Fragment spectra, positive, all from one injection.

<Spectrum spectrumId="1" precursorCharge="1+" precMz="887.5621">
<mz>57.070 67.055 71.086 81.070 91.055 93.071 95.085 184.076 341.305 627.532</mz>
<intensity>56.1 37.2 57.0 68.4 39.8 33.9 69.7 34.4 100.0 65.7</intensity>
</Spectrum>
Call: By mass alone: 95.085 C7H11+, 93.071 C7H9+, 91.055 C7H7+, 81.070 C6H9+, 71.086 C5H11+, 67.055 C5H7+, 57.070 C4H9+. Commonly read as 91.055 (benzyl or tropylium), though other structures fit. tR 260 s.

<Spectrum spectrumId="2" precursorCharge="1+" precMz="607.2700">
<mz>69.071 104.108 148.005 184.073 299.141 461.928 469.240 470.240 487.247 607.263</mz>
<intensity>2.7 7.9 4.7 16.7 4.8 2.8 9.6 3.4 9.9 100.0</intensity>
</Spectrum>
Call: By mass alone: 104.108 C5H14NO+, 69.071 C5H9+. Commonly read as 104.108 (choline), though other structures fit. tR 263 s.

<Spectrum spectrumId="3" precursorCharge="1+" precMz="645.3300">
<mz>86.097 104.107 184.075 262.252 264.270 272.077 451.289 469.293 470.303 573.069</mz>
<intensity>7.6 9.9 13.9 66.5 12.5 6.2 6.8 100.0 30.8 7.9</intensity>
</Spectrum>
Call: By mass alone: 104.107 C5H14NO+, 86.097 C5H12N+. tR 284 s.

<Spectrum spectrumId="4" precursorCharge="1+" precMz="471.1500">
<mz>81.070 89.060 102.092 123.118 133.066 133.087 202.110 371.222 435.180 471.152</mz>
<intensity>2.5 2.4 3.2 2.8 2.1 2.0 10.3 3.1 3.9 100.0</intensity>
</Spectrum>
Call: By mass alone: 133.087 C6H13O3+, 102.092 C5H12NO+, 89.060 C4H9O2+, 81.070 C6H9+. Commonly read as 133.087 (polyethylene glycol unit), 89.060 (polyethylene glycol unit), though other structures fit. tR 209 s.

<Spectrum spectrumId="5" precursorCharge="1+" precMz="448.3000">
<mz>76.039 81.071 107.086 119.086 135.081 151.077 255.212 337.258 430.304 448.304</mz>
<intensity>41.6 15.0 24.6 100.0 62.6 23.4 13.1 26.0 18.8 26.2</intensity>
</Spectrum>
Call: By mass alone: 135.081 C9H11O+, 119.086 C9H11+, 107.086 C8H11+, 81.071 C6H9+, 76.039 C2H6NO2+. tR 220 s.

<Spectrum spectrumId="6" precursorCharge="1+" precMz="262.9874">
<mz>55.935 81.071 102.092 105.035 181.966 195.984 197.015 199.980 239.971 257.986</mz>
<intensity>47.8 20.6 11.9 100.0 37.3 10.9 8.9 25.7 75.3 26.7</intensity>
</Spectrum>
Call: Reads as inorganic or metal-containing ion. Confidence 0.80. tR 143 s.

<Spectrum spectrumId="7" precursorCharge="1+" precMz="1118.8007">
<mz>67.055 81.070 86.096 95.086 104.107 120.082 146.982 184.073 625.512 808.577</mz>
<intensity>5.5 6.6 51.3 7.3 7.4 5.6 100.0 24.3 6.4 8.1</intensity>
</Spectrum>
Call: By mass alone: 104.107 C5H14NO+, 95.086 C7H11+, 86.096 C5H12N+, 81.070 C6H9+, 67.055 C5H7+. tR 298 s.

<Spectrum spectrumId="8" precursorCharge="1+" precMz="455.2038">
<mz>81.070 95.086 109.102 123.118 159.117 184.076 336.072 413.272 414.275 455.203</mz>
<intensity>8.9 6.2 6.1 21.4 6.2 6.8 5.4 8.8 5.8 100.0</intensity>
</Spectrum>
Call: By mass alone: 159.117 C12H15+, 95.086 C7H11+, 81.070 C6H9+. tR 250 s.

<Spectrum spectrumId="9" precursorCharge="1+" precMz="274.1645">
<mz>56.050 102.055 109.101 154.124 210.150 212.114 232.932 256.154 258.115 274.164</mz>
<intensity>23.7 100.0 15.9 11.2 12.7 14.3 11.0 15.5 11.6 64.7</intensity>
<ann>"C3H6N+" "C4H8NO2+" "C8H13+" "" "C12H20NO2+ (CH2O2 + H2O lost)" "" "" "C13H22NO4+ (H2O lost)" "" "precursor"</ann>
</Spectrum>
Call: Likely formula C13H23NO5 ([M+H]+, ion C13H24NO5+). Class: Carboxylic acids and derivatives. A better scan would help confirm this. Confidence 0.72. tR 132 s.

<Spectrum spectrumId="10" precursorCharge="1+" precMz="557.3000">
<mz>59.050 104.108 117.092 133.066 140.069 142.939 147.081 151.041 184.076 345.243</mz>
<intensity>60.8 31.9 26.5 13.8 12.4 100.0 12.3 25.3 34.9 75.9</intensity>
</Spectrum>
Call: By mass alone: 59.050 C3H7O+. tR 261 s.

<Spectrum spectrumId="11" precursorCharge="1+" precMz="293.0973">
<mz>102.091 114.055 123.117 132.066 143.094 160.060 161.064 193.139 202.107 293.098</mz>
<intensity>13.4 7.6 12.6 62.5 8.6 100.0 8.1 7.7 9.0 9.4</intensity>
<ann>"C5H12NO+" "C5H8NO2+" "C9H15+" "C5H10NO3+" "" "C6H10NO4+" "" "" "C9H16NO4+ (CHNO4 lost)" "precursor"</ann>
</Spectrum>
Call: [M+H]+ of C10H16N2O8; a weak lead is EDTA, O=C(O)CN(CCN(CC(=O)O)CC(=O)O)CC(=O)O or something close to it. Class: Carboxylic acids and derivatives. Confidence 0.68. tR 129 s.
Ranked candidates for C10H16N2O8 [M+H]+: EDTA, O=C(O)CN(CCN(CC(=O)O)CC(=O)O)CC(=O)O, p=43% | C=COON(CCN(CC(=O)O)CC(=O)O)OOC=C, p=5% | O=CC(O)N(CCN(CC(=O)O)CC(=O)O)CC(=O)O, p=4% | O=COCN(CCN(COC=O)CC(=O)O)CC(=O)O, p=3% | none of these, p=45%

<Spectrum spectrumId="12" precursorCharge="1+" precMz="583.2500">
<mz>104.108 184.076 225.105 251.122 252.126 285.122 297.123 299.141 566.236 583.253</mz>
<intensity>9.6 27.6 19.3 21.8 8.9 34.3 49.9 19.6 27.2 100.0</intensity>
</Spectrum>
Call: By mass alone: 104.108 C5H14NO+. Commonly read as 104.108 (choline), though other structures fit. tR 285 s.

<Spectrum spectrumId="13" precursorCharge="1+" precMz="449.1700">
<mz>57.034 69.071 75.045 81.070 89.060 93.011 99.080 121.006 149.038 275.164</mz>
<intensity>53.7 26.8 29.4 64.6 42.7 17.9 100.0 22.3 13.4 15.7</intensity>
<ann>"C3H5O+" "C5H9+" "C3H7O2+" "C6H9+" "" "" "C6H11O+" "" "" ""</ann>
</Spectrum>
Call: Ion formula probably C25H25N2O6+. Confidence 0.59. tR 216 s.
Ranked candidates for C25H24N2O6 [M+H]+: NC(=O)c1ccc(C#CCN(O)C(=O)c2cc3cc(OCC4CCOCC4)ccc3o2)cc1, p=34% | O=C(NO)c1ccc(C#CCNC(=O)c2cc3cc(OCC4CCOCC4)ccc3o2)cc1, p=12% | none of these, p=54%

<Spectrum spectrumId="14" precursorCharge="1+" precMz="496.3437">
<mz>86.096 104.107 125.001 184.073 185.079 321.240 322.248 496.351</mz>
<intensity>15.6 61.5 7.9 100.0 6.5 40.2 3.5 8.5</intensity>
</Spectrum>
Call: By mass alone: 104.107 C5H14NO+, 86.096 C5H12N+. Commonly read as 104.107 (choline), though other structures fit. tR 280 s.

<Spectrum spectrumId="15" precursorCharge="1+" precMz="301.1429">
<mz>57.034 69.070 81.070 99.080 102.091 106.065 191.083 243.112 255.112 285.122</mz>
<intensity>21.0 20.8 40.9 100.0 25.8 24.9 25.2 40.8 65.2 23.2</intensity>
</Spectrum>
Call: By mass alone: 106.065 C7H8N+, 81.070 C6H9+, 69.070 C5H9+, 57.034 C3H5O+. tR 132 s.

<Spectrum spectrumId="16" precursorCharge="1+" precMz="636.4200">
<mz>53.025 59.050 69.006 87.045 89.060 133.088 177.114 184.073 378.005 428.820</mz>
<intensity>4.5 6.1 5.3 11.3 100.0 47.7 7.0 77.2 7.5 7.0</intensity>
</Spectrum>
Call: Ranked ion formulas (unconfirmed): C32H63NO9P+, score 0.09; C32H59N3NaO8+, score 0.09. By mass alone: 89.060 C4H9O2+, 87.045 C4H7O2+, 59.050 C3H7O+. Commonly read as 89.060 (polyethylene glycol unit), though other structures fit. tR 170 s.

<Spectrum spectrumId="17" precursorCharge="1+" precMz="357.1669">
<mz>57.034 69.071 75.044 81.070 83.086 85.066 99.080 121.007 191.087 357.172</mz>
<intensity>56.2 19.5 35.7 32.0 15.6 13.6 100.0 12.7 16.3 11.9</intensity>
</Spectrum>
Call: By mass alone: 85.066 C5H9O+, 83.086 C6H11+, 81.070 C6H9+, 75.044 C3H7O2+, 69.071 C5H9+, 57.034 C3H5O+. tR 170 s.

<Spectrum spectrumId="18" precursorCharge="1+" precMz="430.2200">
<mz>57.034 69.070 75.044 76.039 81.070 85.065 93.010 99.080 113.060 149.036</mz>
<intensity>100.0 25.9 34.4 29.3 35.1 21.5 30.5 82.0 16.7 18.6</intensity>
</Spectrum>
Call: By mass alone: 81.070 C6H9+, 76.039 C2H6NO2+, 75.044 C3H7O2+, 69.070 C5H9+, 57.034 C3H5O+. tR 207 s.

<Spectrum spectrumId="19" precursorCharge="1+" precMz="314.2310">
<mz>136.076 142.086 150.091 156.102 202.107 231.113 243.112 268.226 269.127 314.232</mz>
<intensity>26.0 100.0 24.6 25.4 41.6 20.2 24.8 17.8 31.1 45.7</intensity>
<ann>"C8H10NO+" "C7H12NO2+" "C9H12NO+" "C8H14NO2+" "C9H16NO4+" "" "" "C16H30NO2+ (CH2O2 lost)" "" "precursor"</ann>
</Spectrum>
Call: Ion formula probably C17H32NO4+. Confidence 0.54. tR 227 s.

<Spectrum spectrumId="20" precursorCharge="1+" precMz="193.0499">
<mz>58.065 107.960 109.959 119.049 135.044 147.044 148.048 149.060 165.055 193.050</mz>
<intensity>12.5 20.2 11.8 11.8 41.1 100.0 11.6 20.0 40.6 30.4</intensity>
<ann>"" "" "" "C8H7O+ (C2H2O3 lost)" "C8H7O2+ (C2H2O2 lost)" "C9H7O2+ (CH2O2 lost)" "" "C9H9O2+ (CO2 lost)" "C9H9O3+ (CO lost)" "precursor"</ann>
</Spectrum>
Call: Likely formula C10H8O4 ([M+H]+, ion C10H9O4+). Confidence 0.78. tR 136 s.

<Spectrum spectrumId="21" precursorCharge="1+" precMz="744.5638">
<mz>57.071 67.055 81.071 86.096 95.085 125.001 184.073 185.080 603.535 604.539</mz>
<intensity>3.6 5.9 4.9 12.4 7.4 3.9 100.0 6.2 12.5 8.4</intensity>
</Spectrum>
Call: By mass alone: 95.085 C7H11+, 86.096 C5H12N+, 67.055 C5H7+. tR 256 s.

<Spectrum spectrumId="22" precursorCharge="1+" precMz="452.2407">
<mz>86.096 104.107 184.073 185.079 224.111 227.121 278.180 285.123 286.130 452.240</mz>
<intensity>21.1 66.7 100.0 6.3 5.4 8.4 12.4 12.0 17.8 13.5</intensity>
<ann>"C5H12N+" "C5H14NO+" "C5H15NO4P+" "" "" "" "" "" "" "precursor"</ann>
</Spectrum>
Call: Likely formula C20H38NO8P ([M+H]+, ion C20H39NO8P+). Class: Glycerophospholipids. Confidence 0.81. tR 176 s.

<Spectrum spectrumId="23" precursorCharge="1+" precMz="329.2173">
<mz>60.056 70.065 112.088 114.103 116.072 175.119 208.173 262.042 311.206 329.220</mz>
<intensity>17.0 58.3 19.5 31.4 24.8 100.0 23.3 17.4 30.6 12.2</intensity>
<ann>"" "C4H8N+" "" "C5H12N3+" "" "C6H15N4O2+" "" "" "C15H27N4O3+ (H2O lost)" "precursor"</ann>
</Spectrum>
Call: Likely formula C15H28N4O4 ([M+H]+, ion C15H29N4O4+). Class: Carboxylic acids and derivatives. Confidence 0.71. tR 134 s.

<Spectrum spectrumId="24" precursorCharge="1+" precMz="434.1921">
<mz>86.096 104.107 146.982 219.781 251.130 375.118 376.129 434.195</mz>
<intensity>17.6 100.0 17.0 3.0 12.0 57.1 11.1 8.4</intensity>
<ann>"C5H12N+" "C5H14NO+" "C2H5NaO4P+" "" "" "C14H25NaO8P+ (C3H9N lost)" "" "precursor"</ann>
</Spectrum>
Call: A weak lead: LPC 9:1;O, C17H34NO8P, [M+Na]+. Confidence 0.50. tR 130 s.

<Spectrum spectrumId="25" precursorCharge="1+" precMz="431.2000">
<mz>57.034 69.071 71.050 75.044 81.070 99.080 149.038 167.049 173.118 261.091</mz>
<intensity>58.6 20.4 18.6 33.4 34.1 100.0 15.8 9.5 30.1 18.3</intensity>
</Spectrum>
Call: Ranked ion formulas (unconfirmed): C23H31N2O4S+, score 0.40. By mass alone: 173.118 C9H17O3+, 81.070 C6H9+, 75.044 C3H7O2+, 71.050 C4H7O+, 69.071 C5H9+, 57.034 C3H5O+. tR 169 s.

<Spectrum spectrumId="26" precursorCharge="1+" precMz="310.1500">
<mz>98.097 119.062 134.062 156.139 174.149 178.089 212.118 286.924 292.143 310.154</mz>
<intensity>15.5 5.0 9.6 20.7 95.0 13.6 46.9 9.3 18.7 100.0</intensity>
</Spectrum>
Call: By mass alone: 98.097 C6H12N+. tR 131 s.

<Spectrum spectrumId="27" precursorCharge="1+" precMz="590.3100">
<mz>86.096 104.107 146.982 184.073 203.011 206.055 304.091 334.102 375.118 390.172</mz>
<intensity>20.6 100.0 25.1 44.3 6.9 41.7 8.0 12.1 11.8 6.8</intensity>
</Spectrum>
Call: By mass alone: 104.107 C5H14NO+, 86.096 C5H12N+. Commonly read as 104.107 (choline), though other structures fit. tR 292 s.

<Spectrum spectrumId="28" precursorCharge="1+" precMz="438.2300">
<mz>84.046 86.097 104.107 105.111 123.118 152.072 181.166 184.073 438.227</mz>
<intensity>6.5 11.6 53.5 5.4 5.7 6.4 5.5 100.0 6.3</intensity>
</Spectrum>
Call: By mass alone: 104.107 C5H14NO+, 86.097 C5H12N+. Commonly read as 104.107 (choline), though other structures fit. tR 165 s.

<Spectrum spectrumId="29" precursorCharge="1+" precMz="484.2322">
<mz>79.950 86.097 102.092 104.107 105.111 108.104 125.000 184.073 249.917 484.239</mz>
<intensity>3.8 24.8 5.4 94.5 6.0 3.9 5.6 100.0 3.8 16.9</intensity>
<ann>"" "C5H12N+" "" "C5H14NO+" "" "" "C2H6O4P+" "C5H15NO4P+" "" ""</ann>
</Spectrum>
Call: Likely formula C20H38NO10P ([M+H]+, ion C20H39NO10P+). Class: Glycerophospholipids. Confidence 0.95. tR 153 s.
Ranked candidates for C20H38NO10P [M+H]+: CCCCCC(=O)OCC(COP(=O)([O-])OCC[N+](C)(C)C)OC(=O)CCCCC(=O)O (in silico), p=4% | CCCCCCC(=O)OCC(COP(=O)([O-])OCC[N+](C)(C)C)OC(=O)CCCC(=O)O (in silico), p=4% | CCCCCC(=O)OC(COC(=O)CCCCC(=O)O)COP(=O)([O-])OCC[N+](C)(C)C (in silico), p=3% | none of these, p=89%

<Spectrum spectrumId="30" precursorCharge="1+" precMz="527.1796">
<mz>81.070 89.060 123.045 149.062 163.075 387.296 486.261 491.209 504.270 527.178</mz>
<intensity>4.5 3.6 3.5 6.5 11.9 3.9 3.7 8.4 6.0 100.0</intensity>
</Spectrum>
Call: By mass alone: 89.060 C4H9O2+, 81.070 C6H9+. Commonly read as 89.060 (polyethylene glycol unit), though other structures fit. tR 247 s.

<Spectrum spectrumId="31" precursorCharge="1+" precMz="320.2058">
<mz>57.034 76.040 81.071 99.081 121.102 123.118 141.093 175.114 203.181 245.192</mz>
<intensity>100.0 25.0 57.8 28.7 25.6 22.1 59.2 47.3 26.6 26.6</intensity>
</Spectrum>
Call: By mass alone: 123.118 C9H15+, 99.081 C6H11O+, 81.071 C6H9+, 76.040 C2H6NO2+, 57.034 C3H5O+. tR 212 s.

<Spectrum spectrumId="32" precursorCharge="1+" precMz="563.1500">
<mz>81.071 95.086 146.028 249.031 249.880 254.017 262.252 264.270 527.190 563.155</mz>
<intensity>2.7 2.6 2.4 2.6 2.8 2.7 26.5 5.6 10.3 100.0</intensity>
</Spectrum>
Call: By mass alone: 95.086 C7H11+, 81.071 C6H9+. tR 251 s.

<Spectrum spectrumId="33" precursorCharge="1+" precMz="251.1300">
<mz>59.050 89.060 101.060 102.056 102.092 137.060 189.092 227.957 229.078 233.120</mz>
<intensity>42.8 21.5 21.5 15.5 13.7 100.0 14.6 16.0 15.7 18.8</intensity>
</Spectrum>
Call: Neutral losses: H2O to 233.120. By mass alone: 101.060 C5H9O2+, 89.060 C4H9O2+, 59.050 C3H7O+. Commonly read as 89.060 (polyethylene glycol unit), though other structures fit. tR 155 s.

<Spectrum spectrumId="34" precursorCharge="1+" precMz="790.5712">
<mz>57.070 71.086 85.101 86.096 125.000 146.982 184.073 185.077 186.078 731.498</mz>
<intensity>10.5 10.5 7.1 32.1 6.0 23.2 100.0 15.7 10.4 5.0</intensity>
<ann>"C4H9+" "C5H11+" "C6H13+" "C5H12N+" "" "C2H5NaO4P+" "" "" "" "C41H73NaO7P+ (C3H9N lost)"</ann>
</Spectrum>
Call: Ion formula probably C44H82NNaO7P+. Class: Glycerophospholipids. Confidence 0.56. tR 298 s.

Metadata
Organism or sample type: Homo sapiens
MS platform: Q Exactive
Preparation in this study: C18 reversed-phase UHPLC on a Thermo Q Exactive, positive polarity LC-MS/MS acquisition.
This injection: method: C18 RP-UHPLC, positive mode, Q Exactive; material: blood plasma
Project: ONR HumanStudy
Accession: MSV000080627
